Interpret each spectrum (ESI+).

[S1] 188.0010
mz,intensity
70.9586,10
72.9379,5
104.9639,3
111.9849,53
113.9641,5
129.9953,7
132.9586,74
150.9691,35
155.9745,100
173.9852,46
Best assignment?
Likely inorganic or metal-containing ion. Confidence 0.80. Eluted at 1.0 min.

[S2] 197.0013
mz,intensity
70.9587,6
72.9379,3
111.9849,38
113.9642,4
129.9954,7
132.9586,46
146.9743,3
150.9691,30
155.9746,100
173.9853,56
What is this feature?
Likely inorganic or metal-containing ion. Confidence 0.80. Eluted at 1.0 min.

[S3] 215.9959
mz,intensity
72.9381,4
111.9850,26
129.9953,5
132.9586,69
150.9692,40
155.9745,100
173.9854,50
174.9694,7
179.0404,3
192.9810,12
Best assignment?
Likely inorganic or metal-containing ion. Confidence 0.80. Eluted at 1.0 min.

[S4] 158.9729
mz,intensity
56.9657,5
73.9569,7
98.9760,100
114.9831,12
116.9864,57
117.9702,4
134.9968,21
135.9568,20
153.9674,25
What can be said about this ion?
Likely inorganic or metal-containing ion. Confidence 0.80. Eluted at 1.0 min.

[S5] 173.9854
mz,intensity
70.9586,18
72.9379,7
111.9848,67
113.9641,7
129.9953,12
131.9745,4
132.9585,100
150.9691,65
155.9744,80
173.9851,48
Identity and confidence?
Likely inorganic or metal-containing ion. Confidence 0.80. Eluted at 1.1 min.

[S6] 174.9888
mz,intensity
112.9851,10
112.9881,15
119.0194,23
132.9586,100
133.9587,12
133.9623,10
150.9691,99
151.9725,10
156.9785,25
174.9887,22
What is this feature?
Likely inorganic or metal-containing ion. Confidence 0.80. Eluted at 1.1 min.

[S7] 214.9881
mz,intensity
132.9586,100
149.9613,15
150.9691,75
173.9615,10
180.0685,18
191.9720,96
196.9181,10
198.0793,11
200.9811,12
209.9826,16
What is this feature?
Likely inorganic or metal-containing ion. Confidence 0.80. Eluted at 1.1 min.

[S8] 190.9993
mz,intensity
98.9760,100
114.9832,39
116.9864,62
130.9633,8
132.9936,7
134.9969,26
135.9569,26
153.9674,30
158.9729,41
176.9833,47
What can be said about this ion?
Likely inorganic or metal-containing ion. Confidence 0.80. Eluted at 1.1 min.

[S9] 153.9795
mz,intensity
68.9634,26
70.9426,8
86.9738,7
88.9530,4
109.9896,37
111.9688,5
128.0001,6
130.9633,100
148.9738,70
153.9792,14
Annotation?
Likely inorganic or metal-containing ion. Confidence 0.80. Eluted at 1.1 min.

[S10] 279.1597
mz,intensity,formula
57.0708,16,C4H9+
71.0863,3,
104.9928,5,
149.0237,100,C8H5O3+
167.0343,6,C8H7O4+
201.0468,5,
219.0574,11,
What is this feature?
[M+H]+ of C16H22O4; probably Dibutyl phthalate, CCCCOC(=O)c1ccccc1C(=O)OCCCC or a near isomer. Confidence 0.81. Eluted at 1.1 min.
Chance of each structure for C16H22O4 [M+H]+: Dibutyl phthalate, CCCCOC(=O)c1ccccc1C(=O)OCCCC, p=81%; Diisobutyl phthalate, CC(C)COC(=O)c1ccccc1C(=O)OCC(C)C, p=6%; other, p=13%

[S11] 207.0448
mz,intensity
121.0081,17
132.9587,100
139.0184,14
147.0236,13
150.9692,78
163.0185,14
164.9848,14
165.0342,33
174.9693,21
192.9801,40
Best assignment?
Likely inorganic or metal-containing ion. Confidence 0.80. Eluted at 1.1 min.

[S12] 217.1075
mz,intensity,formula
55.0551,7,C4H7+
83.0498,14,C5H7O+
89.0604,12,C4H9O2+
101.0603,13,C5H9O2+
111.0446,65,C6H7O2+
129.0550,13,C6H9O3+ loss of C4H8O2
155.0706,100,C8H11O3+ loss of C2H6O2
173.0813,87,C8H13O4+ loss of C2H4O
199.0968,11,C10H15O4+ loss of H2O
217.1075,89,C10H17O5+ (precursor)
What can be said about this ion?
[M+H]+ of C10H16O5; best candidate, uncertain: Lactone G (AA-DEG), O=C1CCCCC(=O)OCCOCCO1. Confidence 0.62. Eluted at 1.1 min.
Chance of each structure for C10H16O5 [M+H]+: Lactone G (AA-DEG), O=C1CCCCC(=O)OCCOCCO1, p=62%; other, p=38%

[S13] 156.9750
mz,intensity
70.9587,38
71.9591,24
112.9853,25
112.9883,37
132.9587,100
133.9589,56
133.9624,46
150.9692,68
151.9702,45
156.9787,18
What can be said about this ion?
Likely inorganic or metal-containing ion. Confidence 0.80. Eluted at 1.1 min.

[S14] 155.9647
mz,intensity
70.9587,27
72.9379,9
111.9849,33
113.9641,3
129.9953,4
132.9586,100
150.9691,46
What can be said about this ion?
Likely inorganic or metal-containing ion. Confidence 0.80. Eluted at 1.1 min.

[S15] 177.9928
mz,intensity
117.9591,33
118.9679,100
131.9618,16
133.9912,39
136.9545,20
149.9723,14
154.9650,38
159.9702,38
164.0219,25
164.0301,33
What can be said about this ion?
Likely inorganic or metal-containing ion. Confidence 0.80. Eluted at 1.2 min.

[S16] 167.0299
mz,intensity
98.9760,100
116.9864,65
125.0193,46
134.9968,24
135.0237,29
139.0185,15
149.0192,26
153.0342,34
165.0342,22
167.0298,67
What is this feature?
Mass differences fit H2O to 149.0192, C2H2O to 125.0193. Formula: undetermined. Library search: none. Eluted at 1.2 min.

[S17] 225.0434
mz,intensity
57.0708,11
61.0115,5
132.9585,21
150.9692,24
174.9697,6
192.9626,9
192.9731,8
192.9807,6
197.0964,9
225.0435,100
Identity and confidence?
Formula: undetermined. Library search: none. Eluted at 1.3 min.

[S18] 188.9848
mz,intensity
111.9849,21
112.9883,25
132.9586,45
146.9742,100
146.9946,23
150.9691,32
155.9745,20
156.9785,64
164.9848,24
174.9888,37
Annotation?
Likely inorganic or metal-containing ion. Confidence 0.80. Eluted at 1.3 min.

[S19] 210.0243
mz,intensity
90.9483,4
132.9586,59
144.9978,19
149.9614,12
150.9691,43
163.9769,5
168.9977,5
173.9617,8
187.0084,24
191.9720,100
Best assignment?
Likely inorganic or metal-containing ion. Confidence 0.80. Eluted at 1.3 min.

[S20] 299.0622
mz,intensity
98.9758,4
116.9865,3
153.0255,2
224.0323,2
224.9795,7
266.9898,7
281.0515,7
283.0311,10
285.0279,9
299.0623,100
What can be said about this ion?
Mass differences fit H2O to 281.0515. Formula: undetermined. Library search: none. Eluted at 1.4 min.

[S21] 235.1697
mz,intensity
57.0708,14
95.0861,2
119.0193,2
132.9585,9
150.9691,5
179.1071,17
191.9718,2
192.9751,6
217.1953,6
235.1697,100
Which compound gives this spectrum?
Likely formula C15H22O2 ([M+H]+, ion C15H23O2+). Eluted at 1.4 min.

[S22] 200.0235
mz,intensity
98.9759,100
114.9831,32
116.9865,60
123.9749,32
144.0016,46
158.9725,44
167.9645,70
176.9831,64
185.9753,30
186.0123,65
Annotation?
Likely inorganic or metal-containing ion. Confidence 0.80. Eluted at 1.5 min.

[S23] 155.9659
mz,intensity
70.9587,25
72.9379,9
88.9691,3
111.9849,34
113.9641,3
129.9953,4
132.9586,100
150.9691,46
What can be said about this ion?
Likely inorganic or metal-containing ion. Confidence 0.80. Eluted at 1.5 min.

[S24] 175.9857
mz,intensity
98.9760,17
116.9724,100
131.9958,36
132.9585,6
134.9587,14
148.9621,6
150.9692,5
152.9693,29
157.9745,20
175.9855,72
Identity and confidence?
Likely inorganic or metal-containing ion. Confidence 0.80. Eluted at 1.5 min.

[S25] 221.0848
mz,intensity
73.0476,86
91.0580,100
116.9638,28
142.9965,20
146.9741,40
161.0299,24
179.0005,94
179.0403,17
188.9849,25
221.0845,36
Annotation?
Formula: undetermined. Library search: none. Eluted at 1.5 min.

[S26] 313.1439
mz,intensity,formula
91.0549,100,C7H7+
149.0237,41,C8H5O3+
225.0436,15,
299.0615,7,
What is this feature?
[M+H]+ of C19H20O4; a weak lead is Benzyl butyl phthalate, CCCCOC(=O)c1ccccc1C(=O)OCc1ccccc1 or something close to it. Confidence 0.69. Eluted at 1.5 min.
Chance of each structure for C19H20O4 [M+H]+: Benzyl butyl phthalate, CCCCOC(=O)c1ccccc1C(=O)OCc1ccccc1, p=69%; other, p=31%

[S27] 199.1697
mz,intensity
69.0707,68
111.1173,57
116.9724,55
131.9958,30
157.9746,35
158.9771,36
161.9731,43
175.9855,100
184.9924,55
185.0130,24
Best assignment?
The ion is C12H23O2+. Some main peaks are unassigned, so the spectrum may be mixed. Eluted at 1.5 min.

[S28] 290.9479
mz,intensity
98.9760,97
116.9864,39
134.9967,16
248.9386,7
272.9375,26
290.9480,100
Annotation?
Likely inorganic or metal-containing ion. Confidence 0.80. Eluted at 1.5 min.

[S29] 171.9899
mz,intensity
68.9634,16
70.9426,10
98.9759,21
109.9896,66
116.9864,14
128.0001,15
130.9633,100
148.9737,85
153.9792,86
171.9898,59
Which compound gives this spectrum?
Likely inorganic or metal-containing ion. Confidence 0.80. Eluted at 1.6 min.

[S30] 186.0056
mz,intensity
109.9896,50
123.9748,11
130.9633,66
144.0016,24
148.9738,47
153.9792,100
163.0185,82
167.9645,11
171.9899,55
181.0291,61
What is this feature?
Likely inorganic or metal-containing ion. Confidence 0.80. Eluted at 1.6 min.

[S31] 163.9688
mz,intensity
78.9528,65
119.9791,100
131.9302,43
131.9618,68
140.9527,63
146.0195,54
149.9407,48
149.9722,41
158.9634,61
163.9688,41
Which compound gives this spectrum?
Likely inorganic or metal-containing ion. Confidence 0.80. Eluted at 1.6 min.

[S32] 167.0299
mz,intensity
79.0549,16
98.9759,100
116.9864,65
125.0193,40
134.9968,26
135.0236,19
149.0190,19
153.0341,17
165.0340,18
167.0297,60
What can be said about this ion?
Mass differences fit H2O to 149.0190, C2H2O to 125.0193. By mass alone: 79.0549 C6H7+. Formula: undetermined. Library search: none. Eluted at 1.6 min.

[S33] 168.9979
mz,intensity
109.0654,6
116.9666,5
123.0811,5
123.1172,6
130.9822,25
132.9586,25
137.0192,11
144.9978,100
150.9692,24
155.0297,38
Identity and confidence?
Formula: undetermined. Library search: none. Eluted at 1.6 min.

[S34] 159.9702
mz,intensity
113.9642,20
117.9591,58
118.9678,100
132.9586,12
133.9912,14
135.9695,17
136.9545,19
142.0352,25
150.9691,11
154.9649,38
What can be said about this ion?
Likely inorganic or metal-containing ion. Confidence 0.80. Eluted at 1.6 min.

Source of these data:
Instrument: Q Exactive
Run type: blank
Data set: Tiny Earth JGI strains Batch 1
Tags: Tiny Earth, JGI, Antibiotic Discovery
MassIVE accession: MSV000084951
